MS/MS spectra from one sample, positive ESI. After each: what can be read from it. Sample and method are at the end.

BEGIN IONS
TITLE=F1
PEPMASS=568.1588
130.052 6
162.024 12 C8H6N2S+•
179.050 32
203.033 8
219.066 93 C12H11O4+
233.060 15
243.066 12
261.074 7
308.092 61
336.090 7 C16H18NO5S+
337.103 14
439.115 23 C22H19N2O8+
493.131 8 C22H25N2O9S+ loss of C2H5NO2
568.161 100 C24H30N3O11S+ (precursor)
END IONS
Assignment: Ion C24H30N3O11S+, likely [M+H]+ of C24H29N3O11S; structure open. Elutes at 2.3 min.
Ranked candidates for C24H29N3O11S [M+H]+: 10% COc1cc2oc(=O)ccc2cc1C(SCC(NC(=O)CCC(N)C(=O)O)C(=O)NCC(=O)O)C(O)C(C)=O | 9% CC1(C)Oc2cc(O)c3ccc(=O)oc3c2C(SCC(NC(=O)CCC(N)C(=O)O)C(=O)NCC(=O)O)C1O (in silico) | 3% CC1(C)Oc2c(O)cc3ccc(=O)oc3c2C(SCC(NC(=O)CCC(N)C(=O)O)C(=O)NCC(=O)O)C1O (in silico) | 78% none of these

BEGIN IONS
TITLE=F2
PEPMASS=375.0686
147.044 22 C9H7O2+
148.047 4
153.126 3
168.991 3
169.027 10 C9H6NaO2+
189.006 3
207.003 3
211.025 4 C9H7O6+
229.033 61 C7H10NaO7+
230.046 3
317.769 3
346.980 3
352.086 3
375.070 100 C16H16NaO9+ (precursor)
END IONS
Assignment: Ion formula probably C16H16NaO9+. Elutes at 3.0 min.

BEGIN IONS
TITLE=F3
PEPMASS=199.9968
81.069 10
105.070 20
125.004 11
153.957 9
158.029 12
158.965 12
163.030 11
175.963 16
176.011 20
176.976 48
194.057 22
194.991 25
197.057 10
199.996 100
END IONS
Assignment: Unassigned. Elutes at 5.2 min.

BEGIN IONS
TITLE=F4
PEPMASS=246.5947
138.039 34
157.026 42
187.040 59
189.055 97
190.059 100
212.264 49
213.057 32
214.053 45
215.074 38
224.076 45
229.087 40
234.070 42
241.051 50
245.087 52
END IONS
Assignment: Unassigned. Elutes at 7.1 min.

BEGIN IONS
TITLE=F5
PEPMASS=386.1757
131.049 64 C9H7O+
132.054 7
134.060 4 C8H8NO+
134.097 11 C9H12N+
135.066 6
152.072 5 C8H10NO2+
160.058 2
163.148 3
219.116 5 C17H15+
229.086 2
264.139 100 C18H18NO+
265.143 16
382.105 3
383.154 3
END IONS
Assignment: Ion C25H24NO3+, likely [M+H]+ of C25H23NO3; structure open. Elutes at 7.1 min.

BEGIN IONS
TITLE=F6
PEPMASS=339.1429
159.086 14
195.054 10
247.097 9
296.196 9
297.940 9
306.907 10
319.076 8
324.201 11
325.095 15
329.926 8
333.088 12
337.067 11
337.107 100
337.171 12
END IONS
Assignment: Unknown. Elutes at 7.5 min.

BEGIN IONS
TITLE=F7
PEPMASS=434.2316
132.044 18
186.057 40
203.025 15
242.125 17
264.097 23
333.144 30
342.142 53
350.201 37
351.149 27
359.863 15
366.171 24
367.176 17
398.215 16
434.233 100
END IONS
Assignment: Losses from the precursor: C5H8 to 366.171. Elutes at 9.3 min.

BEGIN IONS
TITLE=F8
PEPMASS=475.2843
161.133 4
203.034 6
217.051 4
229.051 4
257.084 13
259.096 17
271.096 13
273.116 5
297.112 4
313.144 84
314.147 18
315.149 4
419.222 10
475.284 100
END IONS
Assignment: Losses from the precursor: C4H8 to 419.222. Low-mass fragments fit 161.133 C12H17+. Candidate ion formulas, none certain: C23H43N2O6S+, score 0.21. Elutes at 11.2 min.

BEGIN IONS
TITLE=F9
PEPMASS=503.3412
82.949 7
162.909 5
181.093 15
196.121 7
214.138 7
252.069 5
252.177 100 C18H22N+
253.180 16
261.152 6
266.248 5
286.165 6
374.174 6
500.304 10
503.348 7 C36H43N2+ (precursor)
END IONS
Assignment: Ion formula probably C36H43N2+. This scan alone may not settle the call. Elutes at 11.9 min.

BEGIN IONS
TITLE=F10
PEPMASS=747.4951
81.066 6
148.998 33 C2H7NaO4P+
467.253 9 C23H41NaO6P+
575.505 25
598.497 6
599.513 9
600.499 5
602.526 5
619.463 6
621.487 13
622.481 7
744.475 7
745.486 42
747.495 100 C41H73NaO8P+ (precursor)
END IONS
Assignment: Ion formula probably C41H73NaO8P+. Elutes at 12.5 min.
Ranked candidates for C41H73O8P [M+Na]+: 38% CCCCCC=CCC=CCC=CCC=CCCCC(=O)OC(COC(=O)CCCCCCCCCCCCCCC)COP(=O)(O)OCC | 10% CCC=CCC=CCC=CCC=CCCC(=O)OC(COC(=O)CCCCCCCCCCCCCCCCCCC)COP(=O)(O)OCC | 52% none of these

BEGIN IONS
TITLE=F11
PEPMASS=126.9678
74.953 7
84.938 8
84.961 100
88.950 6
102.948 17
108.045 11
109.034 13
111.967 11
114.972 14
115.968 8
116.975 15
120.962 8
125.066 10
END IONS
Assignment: Likely inorganic or metal-containing ion. Elutes at 15.0 min.

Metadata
Sample origin: Citrus sinensis
Acquired on: maXis 4G
Preparation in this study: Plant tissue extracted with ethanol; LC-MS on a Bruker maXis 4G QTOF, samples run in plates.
Hlb disease rating: 1
Genotype: rootstock: Swingle
Material: Roots
Strain: Hamlin
Dataset: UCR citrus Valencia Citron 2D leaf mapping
